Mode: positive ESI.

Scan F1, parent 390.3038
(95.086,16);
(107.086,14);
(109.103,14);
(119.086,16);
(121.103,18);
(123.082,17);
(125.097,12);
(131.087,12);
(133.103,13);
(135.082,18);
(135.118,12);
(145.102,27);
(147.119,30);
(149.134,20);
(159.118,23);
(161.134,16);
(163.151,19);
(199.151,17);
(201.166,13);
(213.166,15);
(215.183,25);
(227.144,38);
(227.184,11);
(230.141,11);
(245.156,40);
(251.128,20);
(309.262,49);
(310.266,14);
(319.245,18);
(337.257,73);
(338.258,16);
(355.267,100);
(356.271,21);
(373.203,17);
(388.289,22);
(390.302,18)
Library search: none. Ranked ion formulas (unconfirmed): C21H44NO3S+ (37% of fragment height). Neutral losses: H2O + NH3 to 355.267. Small ions: 135.118 C10H15+, 125.097 C8H13O+, 119.086 C9H11+, 107.086 C8H11+, 95.086 C7H11+. RT 248 s.

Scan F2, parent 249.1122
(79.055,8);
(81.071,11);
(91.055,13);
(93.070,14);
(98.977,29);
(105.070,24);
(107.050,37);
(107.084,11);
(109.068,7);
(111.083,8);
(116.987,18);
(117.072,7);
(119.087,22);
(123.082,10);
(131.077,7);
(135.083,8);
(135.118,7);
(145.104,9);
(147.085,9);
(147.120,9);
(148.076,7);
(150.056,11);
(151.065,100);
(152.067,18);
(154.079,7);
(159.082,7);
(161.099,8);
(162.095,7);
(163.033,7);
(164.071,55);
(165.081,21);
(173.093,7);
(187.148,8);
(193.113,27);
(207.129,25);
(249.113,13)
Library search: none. No confident formula. Small ions: 107.050 C7H7O+, 105.070 C8H9+, 93.070 C7H9+, 79.055 C6H7+. RT 249 s.

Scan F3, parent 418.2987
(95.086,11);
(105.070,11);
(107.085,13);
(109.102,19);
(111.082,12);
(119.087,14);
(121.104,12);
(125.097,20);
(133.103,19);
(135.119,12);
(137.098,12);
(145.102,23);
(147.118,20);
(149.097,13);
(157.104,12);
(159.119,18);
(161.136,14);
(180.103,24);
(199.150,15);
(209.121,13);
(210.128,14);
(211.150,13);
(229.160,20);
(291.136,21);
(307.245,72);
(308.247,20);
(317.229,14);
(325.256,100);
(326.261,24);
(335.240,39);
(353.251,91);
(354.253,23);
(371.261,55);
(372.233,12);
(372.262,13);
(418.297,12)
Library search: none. Ranked ion formulas (unconfirmed): C22H44NO4S+ (55% of fragment height). Small ions: 125.097 C8H13O+, 107.085 C8H11+, 105.070 C8H9+, 95.086 C7H11+. RT 249 s.

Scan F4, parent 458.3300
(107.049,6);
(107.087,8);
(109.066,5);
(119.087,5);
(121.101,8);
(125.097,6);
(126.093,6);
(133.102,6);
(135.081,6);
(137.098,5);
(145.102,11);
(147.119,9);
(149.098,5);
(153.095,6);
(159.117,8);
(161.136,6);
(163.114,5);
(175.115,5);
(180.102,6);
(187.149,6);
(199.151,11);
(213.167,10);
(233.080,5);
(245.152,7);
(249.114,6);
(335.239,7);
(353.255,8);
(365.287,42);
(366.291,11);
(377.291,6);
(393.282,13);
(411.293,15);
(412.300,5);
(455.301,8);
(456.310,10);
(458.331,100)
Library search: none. No confident formula. Small ions: 159.117 C12H15+, 145.102 C11H13+, 135.081 C9H11O+, 133.102 C10H13+, 121.101 C9H13+, 109.066 C7H9O+, 107.049 C7H7O+. RT 249 s.

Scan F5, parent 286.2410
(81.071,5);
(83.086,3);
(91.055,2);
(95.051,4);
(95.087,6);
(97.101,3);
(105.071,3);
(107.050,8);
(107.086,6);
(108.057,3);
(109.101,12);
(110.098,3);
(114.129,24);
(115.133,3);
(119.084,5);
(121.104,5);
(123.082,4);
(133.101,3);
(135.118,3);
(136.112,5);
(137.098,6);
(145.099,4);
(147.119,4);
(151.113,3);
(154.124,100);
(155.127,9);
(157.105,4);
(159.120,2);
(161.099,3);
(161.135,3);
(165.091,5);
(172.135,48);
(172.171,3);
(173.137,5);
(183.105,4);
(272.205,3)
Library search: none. No confident formula. RT 250 s.

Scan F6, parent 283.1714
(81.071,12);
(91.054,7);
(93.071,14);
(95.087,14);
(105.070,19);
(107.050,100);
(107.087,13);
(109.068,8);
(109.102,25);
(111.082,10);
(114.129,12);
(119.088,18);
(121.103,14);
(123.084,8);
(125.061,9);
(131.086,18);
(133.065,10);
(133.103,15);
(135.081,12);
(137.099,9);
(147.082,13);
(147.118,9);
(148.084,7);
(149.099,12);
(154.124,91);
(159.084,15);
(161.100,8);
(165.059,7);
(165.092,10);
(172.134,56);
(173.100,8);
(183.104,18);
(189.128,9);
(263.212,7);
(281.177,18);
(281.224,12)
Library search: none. No confident formula. Small ions: 135.081 C9H11O+, 131.086 C10H11+, 107.050 C7H7O+, 105.070 C8H9+, 93.071 C7H9+, 91.054 C7H7+. RT 250 s.

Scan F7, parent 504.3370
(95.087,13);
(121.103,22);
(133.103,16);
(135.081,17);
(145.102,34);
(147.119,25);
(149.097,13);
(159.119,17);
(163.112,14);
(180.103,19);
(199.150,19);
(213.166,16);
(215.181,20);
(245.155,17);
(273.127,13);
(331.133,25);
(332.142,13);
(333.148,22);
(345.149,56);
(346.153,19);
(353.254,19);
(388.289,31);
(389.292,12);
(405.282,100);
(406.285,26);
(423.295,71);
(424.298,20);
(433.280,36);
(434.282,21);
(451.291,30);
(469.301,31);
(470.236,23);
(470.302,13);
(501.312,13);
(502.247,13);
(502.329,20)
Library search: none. No confident formula. Small ions: 163.112 C11H15O+, 145.102 C11H13+, 135.081 C9H11O+. RT 252 s.

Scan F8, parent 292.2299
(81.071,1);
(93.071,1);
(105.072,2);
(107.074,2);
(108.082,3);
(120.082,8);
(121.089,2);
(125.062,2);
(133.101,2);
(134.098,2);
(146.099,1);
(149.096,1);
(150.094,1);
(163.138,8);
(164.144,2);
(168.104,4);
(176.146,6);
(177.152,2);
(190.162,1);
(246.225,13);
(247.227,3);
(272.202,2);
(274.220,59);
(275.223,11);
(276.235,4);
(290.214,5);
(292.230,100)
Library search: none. No confident formula. Neutral losses: H2O to 274.220, CH2O2 to 246.225. RT 253 s.

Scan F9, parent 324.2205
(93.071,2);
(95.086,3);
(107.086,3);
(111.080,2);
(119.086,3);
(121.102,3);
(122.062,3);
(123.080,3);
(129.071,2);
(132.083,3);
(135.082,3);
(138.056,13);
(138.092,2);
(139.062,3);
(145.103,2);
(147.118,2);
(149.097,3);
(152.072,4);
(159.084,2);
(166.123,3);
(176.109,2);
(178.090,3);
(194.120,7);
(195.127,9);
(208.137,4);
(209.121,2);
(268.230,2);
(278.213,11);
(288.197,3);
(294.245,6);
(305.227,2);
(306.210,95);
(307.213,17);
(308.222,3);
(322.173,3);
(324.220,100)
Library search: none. Ranked ion formulas (unconfirmed): C15H34NO4S+ (43% of fragment height). Neutral losses: H2O to 306.210. RT 254 s.

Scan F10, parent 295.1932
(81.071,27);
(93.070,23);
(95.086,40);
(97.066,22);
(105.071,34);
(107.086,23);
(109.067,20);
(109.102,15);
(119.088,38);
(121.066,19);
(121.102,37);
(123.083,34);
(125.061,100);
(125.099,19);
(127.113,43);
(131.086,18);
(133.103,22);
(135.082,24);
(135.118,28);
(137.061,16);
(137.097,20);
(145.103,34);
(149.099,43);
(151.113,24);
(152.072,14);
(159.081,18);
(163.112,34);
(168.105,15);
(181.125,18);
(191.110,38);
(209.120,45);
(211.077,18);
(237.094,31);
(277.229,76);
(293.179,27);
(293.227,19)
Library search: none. No confident formula. Small ions: 131.086 C10H11+, 109.102 C8H13+, 107.086 C8H11+, 105.071 C8H9+, 97.066 C6H9O+, 95.086 C7H11+, 93.070 C7H9+. RT 256 s.

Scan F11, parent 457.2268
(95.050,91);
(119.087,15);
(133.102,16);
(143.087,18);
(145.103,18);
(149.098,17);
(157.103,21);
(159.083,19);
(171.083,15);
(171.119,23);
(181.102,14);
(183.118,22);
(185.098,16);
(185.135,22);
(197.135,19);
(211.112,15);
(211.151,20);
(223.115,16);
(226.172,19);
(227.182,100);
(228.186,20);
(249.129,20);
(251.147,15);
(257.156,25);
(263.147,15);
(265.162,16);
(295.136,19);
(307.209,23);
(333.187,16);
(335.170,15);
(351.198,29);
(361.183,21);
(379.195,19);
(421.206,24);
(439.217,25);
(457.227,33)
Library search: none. No confident formula. Neutral losses: H2O to 439.217, 2 H2O to 421.206. Small ions: 133.102 C10H13+. RT 258 s.

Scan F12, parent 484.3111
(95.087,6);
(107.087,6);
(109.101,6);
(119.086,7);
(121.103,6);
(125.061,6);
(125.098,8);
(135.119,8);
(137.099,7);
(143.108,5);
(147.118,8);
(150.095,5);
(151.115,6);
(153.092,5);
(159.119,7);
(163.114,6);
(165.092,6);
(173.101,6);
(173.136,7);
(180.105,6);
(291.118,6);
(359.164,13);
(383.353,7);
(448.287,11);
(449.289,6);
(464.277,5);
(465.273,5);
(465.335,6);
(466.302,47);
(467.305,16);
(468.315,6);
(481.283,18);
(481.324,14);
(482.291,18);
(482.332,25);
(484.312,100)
Tentative composition C26H46NO5S+. RT 260 s.

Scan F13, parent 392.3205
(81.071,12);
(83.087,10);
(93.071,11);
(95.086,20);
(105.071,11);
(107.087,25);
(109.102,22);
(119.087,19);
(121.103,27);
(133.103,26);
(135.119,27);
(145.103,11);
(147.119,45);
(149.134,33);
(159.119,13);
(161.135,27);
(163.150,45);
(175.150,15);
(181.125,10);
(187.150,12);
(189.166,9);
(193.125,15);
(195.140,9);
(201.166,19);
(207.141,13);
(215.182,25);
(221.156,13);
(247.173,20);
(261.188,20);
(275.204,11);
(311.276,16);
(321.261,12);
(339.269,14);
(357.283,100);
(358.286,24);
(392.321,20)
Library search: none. No confident formula. Neutral losses: H2O + NH3 to 357.283. Small ions: 95.086 C7H11+. RT 261 s.

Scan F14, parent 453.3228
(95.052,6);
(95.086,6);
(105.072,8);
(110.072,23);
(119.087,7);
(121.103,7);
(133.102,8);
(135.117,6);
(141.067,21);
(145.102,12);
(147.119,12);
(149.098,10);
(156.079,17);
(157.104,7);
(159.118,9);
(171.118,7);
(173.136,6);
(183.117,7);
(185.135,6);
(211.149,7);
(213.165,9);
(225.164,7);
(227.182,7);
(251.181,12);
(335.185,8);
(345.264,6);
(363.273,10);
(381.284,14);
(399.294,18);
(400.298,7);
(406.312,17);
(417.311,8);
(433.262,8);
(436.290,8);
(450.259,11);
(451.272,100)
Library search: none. No confident formula. Small ions: 171.118 C13H15+, 135.117 C10H15+, 95.086 C7H11+. RT 262 s.

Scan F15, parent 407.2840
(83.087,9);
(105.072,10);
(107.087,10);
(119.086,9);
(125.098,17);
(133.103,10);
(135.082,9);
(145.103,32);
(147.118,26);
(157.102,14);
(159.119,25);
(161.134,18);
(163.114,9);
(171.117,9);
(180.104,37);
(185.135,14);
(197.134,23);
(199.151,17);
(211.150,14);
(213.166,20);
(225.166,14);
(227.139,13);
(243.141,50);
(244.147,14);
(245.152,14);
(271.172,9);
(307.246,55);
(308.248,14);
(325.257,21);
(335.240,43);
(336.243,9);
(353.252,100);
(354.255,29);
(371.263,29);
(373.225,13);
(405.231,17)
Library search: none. No confident formula. Neutral losses: 2 H2O to 371.263, 3 H2O to 353.252. Small ions: 171.117 C13H15+, 157.102 C12H13+, 119.086 C9H11+. RT 263 s.

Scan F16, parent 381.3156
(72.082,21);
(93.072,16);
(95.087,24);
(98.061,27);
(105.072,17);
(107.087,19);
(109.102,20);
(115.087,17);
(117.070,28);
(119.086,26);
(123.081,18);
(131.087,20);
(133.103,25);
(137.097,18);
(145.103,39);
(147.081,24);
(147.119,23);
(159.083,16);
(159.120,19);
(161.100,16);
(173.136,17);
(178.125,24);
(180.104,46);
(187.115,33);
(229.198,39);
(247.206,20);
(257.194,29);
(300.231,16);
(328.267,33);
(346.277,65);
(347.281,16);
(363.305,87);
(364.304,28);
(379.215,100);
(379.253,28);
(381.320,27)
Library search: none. No confident formula. Neutral losses: H2O to 363.305, H2O + NH3 to 346.277. Small ions: 137.097 C9H13O+, 123.081 C8H11O+, 119.086 C9H11+, 117.070 C9H9+, 115.087 C5H11N2O+, 109.102 C8H13+. RT 263 s.

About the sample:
Sample origin: Mus musculus
Mass spectrometer: impact
Preparation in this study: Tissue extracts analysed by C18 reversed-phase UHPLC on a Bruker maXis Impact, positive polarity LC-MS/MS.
Sample: treatment: Trichomonas colonization; method: C18 RP-UHPLC positive maXis Impact; material: vagina
